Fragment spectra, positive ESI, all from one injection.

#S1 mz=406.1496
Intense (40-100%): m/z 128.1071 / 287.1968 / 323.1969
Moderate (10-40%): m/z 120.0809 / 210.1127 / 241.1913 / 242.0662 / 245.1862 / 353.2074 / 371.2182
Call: Ion formula probably C20H24NO8+. A better scan would help confirm this. Some main peaks are unassigned, so the spectrum may be mixed. Retention 2.9 min.

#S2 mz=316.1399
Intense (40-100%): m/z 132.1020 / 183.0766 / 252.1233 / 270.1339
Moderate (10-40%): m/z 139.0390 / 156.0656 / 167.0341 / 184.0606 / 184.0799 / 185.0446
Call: Likely formula C14H21NO7 ([M+H]+, ion C14H22NO7+). Likely class: Carboxylic acids and derivatives. (p = 0.90). Retention 3.0 min.
Peak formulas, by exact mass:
  132.1020: C6H14NO2+ (C8H8O5 lost)
  139.0390: C7H7O3+ (C7H15NO4 lost)
  156.0656: C7H10NO3+ (C7H12O4 lost)
  167.0341: C8H7O4+ (C6H15NO3 lost)
  184.0606: C8H10NO4+ (C6H12O3 lost)
  185.0446: C8H9O5+ (C6H13NO2 lost)
  252.1233: C13H18NO4+ (CH2O2 + H2O lost)
  270.1339: C13H20NO5+ (CH2O2 lost)

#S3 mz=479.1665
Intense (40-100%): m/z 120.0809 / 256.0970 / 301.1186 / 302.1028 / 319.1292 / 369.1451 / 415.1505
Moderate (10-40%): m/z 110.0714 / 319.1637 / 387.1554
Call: Ion formula probably C22H27N2O10+. (p = 0.52). Retention 3.0 min.
Peak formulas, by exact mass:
  256.0970: C15H14NO3+
  301.1186: C16H17N2O4+ (C6H10O6 lost)
  302.1028: C16H16NO5+ (C6H11NO5 lost)
  319.1292: C16H19N2O5+ (C6H8O5 lost)
  369.1451: C20H21N2O5+ (C2H6O5 lost)
  387.1554: C20H23N2O6+ (C2H4O4 lost)
  415.1505: C21H23N2O7+ (CH2O2 + H2O lost)

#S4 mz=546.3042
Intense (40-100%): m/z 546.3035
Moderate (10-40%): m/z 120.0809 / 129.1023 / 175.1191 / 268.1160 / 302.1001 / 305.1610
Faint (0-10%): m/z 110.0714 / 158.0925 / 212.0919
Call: Small ions: 158.0925 C6H12N3O2+, 110.0714 C5H8N3+. Formula: undetermined. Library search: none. Retention 3.0 min.

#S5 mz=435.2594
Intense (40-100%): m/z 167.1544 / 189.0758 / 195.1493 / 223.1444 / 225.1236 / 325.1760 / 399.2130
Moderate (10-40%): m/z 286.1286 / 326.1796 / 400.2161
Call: Likely formula C22H34N4O5 ([M+H]+, ion C22H35N4O5+). A better scan would help confirm this. (p = 0.72). Retention 3.0 min.
Peak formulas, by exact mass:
  167.1544: C10H19N2+
  189.0758: C8H13O5+
  195.1493: C11H19N2O+
  223.1444: C12H19N2O2+
  225.1236: C11H17N2O3+
  325.1760: C16H25N2O5+ (C6H10N2 lost)

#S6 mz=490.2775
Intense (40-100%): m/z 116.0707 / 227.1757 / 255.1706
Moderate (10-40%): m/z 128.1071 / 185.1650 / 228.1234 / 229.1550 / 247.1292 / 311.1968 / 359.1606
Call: Ion formula probably C22H40N3O9+. This spectrum alone may not be enough to confirm it. (p = 0.71). Retention 3.1 min.
Peak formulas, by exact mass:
  116.0707: C5H10NO2+
  128.1071: C7H14NO+
  185.1650: C10H21N2O+
  227.1757: C12H23N2O2+
  228.1234: C11H18NO4+
  229.1550: C11H21N2O3+
  247.1292: C10H19N2O5+
  255.1706: C13H23N2O3+
  311.1968: C16H27N2O4+ (C6H13NO5 lost)
  359.1606: C19H23N2O5+ (C3H17NO4 lost)

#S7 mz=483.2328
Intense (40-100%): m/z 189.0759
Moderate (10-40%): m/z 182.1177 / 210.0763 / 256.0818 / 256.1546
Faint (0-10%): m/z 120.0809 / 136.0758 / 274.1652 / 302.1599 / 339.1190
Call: Likely formula C23H34N2O9 ([M+H]+, ion C23H35N2O9+). A better scan would help confirm this. (p = 0.70). Retention 3.1 min.
Peak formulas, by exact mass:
  136.0758: C8H10NO+
  182.1177: C10H16NO2+
  189.0759: C8H13O5+
  210.0763: C10H12NO4+
  256.0818: C11H14NO6+
  256.1546: C13H22NO4+
  274.1652: C13H24NO5+
  302.1599: C14H24NO6+ (C9H11NO3 lost)
  339.1190: C15H19N2O7+ (C8H16O2 lost)

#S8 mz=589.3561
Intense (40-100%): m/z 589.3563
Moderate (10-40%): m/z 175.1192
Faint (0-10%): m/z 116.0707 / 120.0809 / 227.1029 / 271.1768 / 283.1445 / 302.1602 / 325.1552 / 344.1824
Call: Small ions: 116.0707 C5H10NO2+. Formula: undetermined. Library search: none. Retention 3.1 min.

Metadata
Source: Niastella sp. CF465
MS platform: Q Exactive
Study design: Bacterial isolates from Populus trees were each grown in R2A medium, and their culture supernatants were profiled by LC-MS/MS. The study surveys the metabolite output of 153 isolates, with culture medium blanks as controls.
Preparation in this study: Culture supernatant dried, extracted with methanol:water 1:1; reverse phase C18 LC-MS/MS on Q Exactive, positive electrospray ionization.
Material: culture supernatant
Strain: Niastella sp. CF465
Extract: methanol-water (1:1)
Medium: R2A
Method: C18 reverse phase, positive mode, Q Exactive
Study: Populus trees 153 microbial isolates
MassIVE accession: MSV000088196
